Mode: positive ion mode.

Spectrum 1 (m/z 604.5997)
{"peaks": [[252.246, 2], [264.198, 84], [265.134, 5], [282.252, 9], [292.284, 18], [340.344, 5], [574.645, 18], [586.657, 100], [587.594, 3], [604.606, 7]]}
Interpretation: Composition C40H78NO2+; not identified further. This scan alone may not settle the call. Some main peaks are unassigned, so the spectrum may be mixed. RT 3828 s.

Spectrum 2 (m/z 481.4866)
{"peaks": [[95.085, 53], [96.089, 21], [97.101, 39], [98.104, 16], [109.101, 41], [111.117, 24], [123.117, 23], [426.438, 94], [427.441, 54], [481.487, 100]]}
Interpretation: By mass alone: 123.117 C9H15+, 111.117 C8H15+, 109.101 C8H13+, 97.101 C7H13+, 95.085 C7H11+. RT 3831 s.

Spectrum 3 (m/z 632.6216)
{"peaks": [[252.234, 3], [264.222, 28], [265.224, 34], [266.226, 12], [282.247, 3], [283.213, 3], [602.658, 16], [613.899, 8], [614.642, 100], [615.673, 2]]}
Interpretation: Tentative composition C42H80NO2+. What was isolated is the M+2 isotope of that ion. RT 3834 s.

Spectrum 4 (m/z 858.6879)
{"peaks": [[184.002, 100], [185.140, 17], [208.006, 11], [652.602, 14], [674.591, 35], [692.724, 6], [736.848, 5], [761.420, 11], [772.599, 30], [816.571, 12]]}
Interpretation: Tentative composition C49H97NO8P+. This scan alone may not settle the call. RT 3834 s.

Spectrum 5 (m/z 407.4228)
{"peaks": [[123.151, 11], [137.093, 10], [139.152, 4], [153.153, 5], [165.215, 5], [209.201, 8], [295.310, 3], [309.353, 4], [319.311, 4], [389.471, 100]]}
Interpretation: Composition C28H55O+; not identified further. This scan alone may not settle the call. Some main peaks are unassigned, so the spectrum may be mixed. RT 3836 s.

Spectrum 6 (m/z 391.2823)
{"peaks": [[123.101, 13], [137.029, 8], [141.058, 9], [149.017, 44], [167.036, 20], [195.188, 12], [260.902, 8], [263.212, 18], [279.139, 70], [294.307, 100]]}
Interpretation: Tentative composition C24H39O4+. This scan alone may not settle the call. Some main peaks are unassigned, so the spectrum may be mixed. RT 3838 s.

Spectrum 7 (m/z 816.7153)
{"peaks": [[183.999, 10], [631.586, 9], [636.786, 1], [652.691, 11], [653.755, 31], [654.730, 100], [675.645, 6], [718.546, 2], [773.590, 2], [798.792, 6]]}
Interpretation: Tentative composition C48H96NO8+. What was isolated is the M+2 isotope of that ion. RT 3843 s.

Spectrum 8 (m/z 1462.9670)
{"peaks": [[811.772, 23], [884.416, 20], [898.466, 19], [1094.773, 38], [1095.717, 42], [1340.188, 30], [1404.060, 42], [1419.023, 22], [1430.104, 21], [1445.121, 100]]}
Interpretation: Tentative composition C81H142NO17P2+. Some main peaks are unassigned, so the spectrum may be mixed. RT 3843 s.

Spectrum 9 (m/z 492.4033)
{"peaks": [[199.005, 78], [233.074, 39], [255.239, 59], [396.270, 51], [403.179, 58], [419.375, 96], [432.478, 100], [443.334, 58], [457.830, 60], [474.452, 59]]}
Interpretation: Tentative composition C30H54NO4+. This scan alone may not settle the call. RT 3845 s.

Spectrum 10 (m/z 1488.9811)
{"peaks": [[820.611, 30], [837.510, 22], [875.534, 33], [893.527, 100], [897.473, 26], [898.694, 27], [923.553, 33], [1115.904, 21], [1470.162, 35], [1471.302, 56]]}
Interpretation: Tentative composition C83H144NO17P2+. Some main peaks are unassigned, so the spectrum may be mixed. RT 3847 s.

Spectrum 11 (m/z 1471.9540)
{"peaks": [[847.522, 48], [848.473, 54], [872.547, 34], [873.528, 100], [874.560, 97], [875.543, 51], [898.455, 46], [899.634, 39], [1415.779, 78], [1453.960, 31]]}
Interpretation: Tentative composition C81H142NaO17P2+. This scan alone may not settle the call. Some main peaks are unassigned, so the spectrum may be mixed. RT 3853 s.

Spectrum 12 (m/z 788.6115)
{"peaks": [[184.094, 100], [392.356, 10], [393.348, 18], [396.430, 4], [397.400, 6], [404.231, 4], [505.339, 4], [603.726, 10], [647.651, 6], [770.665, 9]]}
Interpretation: Tentative composition C44H87NO8P+. RT 3854 s.

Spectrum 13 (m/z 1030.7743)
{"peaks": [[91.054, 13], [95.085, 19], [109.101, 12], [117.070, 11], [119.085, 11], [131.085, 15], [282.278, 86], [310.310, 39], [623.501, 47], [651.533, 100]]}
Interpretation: Tentative composition C61H109NO9P+. This scan alone may not settle the call. RT 3860 s.
Candidates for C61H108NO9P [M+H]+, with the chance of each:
  CCC=CCC=CCC=CCCCCCCCCCC(=O)OCC(COP(=O)(O)OCCNC(=O)CCCCCCCCCCCCCCC)OC(=O)CCCCCCCCCC=CCC=CCC=CCC 0.06
  CCC=CCC=CCC=CCC=CCC=CCC=CCCCCCCCCCCCCCCCCC(=O)OCC(COP(=O)(O)OCCNC(=O)CCCCCCCCCCCCCCC)OC(=O)CCC 0.03
  CCC=CCC=CCC=CCCCCCCCCCC(=O)OC(COC(=O)CCCCCCC=CCC=CCC=CCCCCC)COP(=O)(O)OCCNC(=O)CCCCCCCCCCCCCCC 0.03
  something else 0.88
Assigned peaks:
  310.310 = C20H40NO+
  282.278 = C18H36NO+
  131.085 = C10H11+
  119.085 = C9H11+
  117.070 = C9H9+
  109.101 = C8H13+
  95.085 = C7H11+
  91.054 = C7H7+

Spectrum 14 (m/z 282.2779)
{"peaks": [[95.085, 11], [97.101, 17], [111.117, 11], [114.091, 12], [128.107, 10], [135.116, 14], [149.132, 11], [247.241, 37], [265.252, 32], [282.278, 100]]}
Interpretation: A weak lead: FA 18:1 amide, C18H35NO, [M+H]+. RT 3869 s.
Assigned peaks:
  282.278 = precursor
  265.252 = C18H33O+
  247.241 = C18H31+
  149.132 = C11H17+
  135.116 = C10H15+
  128.107 = C7H14NO+
  114.091 = C6H12NO+
  111.117 = C8H15+
  97.101 = C7H13+
  95.085 = C7H11+

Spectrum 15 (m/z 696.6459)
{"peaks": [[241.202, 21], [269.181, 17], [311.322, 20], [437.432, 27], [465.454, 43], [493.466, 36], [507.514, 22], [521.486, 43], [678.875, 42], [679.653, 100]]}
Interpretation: Composition C43H86NO5+; not identified further. RT 3877 s.

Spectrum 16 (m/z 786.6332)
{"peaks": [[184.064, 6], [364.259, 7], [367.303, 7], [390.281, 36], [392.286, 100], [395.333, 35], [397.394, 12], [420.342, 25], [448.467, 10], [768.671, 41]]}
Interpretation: Tentative composition C45H89NO7P+. RT 3883 s.

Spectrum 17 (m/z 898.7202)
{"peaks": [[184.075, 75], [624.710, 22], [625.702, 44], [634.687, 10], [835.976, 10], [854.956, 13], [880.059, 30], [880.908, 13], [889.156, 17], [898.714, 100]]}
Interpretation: Likely the lipid PC 44:2 (C52H100NO8P, [M+H]+). RT 3884 s.

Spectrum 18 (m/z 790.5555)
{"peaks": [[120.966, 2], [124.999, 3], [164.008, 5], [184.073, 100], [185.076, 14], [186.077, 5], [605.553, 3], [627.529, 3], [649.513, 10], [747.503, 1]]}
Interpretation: A weak lead: PS 36:1, C42H80NO10P, [M+H]+. The call may need more than this one scan. RT 3884 s.
Assigned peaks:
  649.513 = C36H74O7P+
  184.073 = C5H15NO4P+

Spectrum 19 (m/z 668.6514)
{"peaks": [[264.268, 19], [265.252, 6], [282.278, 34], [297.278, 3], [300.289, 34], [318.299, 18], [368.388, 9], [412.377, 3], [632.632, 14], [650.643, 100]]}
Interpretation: Likely the lipid Cer 42:0;O3 (C42H85NO4, [M+H]+). RT 3884 s.
Assigned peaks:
  650.643 = C42H84NO3+
  632.632 = C42H82NO2+
  368.388 = C24H50NO+
  318.299 = C18H40NO3+
  300.289 = C18H38NO2+
  282.278 = C18H36NO+
  265.252 = C18H33O+
  264.268 = C18H34N+

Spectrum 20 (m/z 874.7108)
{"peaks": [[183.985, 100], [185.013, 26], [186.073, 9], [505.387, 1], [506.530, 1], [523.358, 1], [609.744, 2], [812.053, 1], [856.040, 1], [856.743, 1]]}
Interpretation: Tentative composition C50H99NO8P+. What was isolated is the M+2 isotope of that ion. RT 3887 s.

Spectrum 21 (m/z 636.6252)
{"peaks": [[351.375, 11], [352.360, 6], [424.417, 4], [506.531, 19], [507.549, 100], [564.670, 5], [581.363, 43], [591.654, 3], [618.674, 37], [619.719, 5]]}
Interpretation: Tentative composition C41H82NO3+. RT 3888 s.

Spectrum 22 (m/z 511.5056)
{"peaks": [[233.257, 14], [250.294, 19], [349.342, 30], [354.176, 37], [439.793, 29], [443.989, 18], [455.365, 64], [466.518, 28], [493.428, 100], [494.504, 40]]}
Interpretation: Tentative composition C33H67O3+. This scan alone may not settle the call. RT 3893 s.

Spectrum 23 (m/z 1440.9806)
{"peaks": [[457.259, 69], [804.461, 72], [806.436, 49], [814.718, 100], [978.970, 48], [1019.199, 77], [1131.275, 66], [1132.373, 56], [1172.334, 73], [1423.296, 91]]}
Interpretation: Tentative composition C79H144NO17P2+. This scan alone may not settle the call. Some main peaks are unassigned, so the spectrum may be mixed. RT 3894 s.

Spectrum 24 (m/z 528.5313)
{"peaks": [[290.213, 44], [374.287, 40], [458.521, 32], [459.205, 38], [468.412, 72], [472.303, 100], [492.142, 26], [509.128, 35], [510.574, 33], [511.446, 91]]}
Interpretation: Tentative composition C33H70NO3+. This scan alone may not settle the call. RT 3896 s.

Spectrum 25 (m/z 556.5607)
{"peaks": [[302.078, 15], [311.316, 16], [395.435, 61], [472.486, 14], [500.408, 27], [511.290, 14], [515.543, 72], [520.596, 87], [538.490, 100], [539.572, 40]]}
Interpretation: Tentative composition C35H74NO3+. This scan alone may not settle the call. RT 3897 s.

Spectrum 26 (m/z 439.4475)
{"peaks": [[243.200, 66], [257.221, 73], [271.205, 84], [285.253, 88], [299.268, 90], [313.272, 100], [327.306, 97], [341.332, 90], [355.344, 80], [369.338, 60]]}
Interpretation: Composition C29H59O2+; not identified further. This scan alone may not settle the call. Some main peaks are unassigned, so the spectrum may be mixed. RT 3897 s.

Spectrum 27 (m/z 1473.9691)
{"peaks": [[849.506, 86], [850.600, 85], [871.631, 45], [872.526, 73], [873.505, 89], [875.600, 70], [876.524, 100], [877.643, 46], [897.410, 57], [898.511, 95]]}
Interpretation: Tentative composition C81H144NaO17P2+. This scan alone may not settle the call. Some main peaks are unassigned, so the spectrum may be mixed. RT 3901 s.

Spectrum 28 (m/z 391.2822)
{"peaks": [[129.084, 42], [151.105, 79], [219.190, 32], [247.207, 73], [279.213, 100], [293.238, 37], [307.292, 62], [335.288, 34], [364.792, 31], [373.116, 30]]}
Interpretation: Tentative composition C24H39O4+. This scan alone may not settle the call. RT 3902 s.

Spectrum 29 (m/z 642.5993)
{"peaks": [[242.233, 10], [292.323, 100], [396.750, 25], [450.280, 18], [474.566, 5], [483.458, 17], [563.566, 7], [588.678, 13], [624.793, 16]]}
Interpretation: Tentative composition C39H80NO5+. RT 3910 s.

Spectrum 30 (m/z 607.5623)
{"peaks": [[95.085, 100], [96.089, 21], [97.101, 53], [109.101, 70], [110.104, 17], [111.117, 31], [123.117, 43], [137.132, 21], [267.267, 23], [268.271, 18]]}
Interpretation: Composition C39H75O4+; not identified further. Likely class: Glycerolipids. RT 3914 s.
Assigned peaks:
  267.267 = C18H35O+
  137.132 = C10H17+
  123.117 = C9H15+
  111.117 = C8H15+
  109.101 = C8H13+
  97.101 = C7H13+
  95.085 = C7H11+

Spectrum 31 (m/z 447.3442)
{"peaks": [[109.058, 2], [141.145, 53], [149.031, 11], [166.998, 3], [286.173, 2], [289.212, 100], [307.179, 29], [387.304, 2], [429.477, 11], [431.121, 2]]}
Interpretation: Tentative composition C28H47O4+. This scan alone may not settle the call. Some main peaks are unassigned, so the spectrum may be mixed. RT 3915 s.

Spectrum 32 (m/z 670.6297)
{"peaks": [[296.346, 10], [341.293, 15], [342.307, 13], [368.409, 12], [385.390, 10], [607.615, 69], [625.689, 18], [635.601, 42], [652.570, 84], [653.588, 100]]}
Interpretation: Tentative composition C41H84NO5+. RT 3915 s.

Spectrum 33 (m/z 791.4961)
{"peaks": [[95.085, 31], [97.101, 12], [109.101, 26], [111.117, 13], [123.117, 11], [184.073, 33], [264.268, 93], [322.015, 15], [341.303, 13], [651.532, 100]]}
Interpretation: By mass alone: 123.117 C9H15+, 111.117 C8H15+, 109.101 C8H13+, 97.101 C7H13+, 95.085 C7H11+. RT 3917 s.

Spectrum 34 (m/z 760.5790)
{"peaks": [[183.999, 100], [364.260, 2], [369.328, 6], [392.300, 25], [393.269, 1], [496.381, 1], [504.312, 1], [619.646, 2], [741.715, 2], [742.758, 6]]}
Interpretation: Likely the lipid PC 34:1 (C42H82NO8P, [M+H]+). RT 3921 s.
Assigned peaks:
  183.999 = C3H7NO6P+

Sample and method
Source: Mus musculus
Instrument: LTQ Orbitrap Velos
Study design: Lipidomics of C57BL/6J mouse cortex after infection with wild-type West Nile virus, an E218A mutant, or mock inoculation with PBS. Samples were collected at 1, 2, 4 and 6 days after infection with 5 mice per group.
Sample: strain: C57BL/6J; material: brain cortex; time: 6 days; extract: MPLEx chloroform/methanol, lipid phase; treatment: mock (PBS); method: LC-MS/MS lipidomics, positive mode, C18 150 mm
Study: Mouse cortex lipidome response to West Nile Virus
Keywords: omics, lipidomics, WNV
Accession: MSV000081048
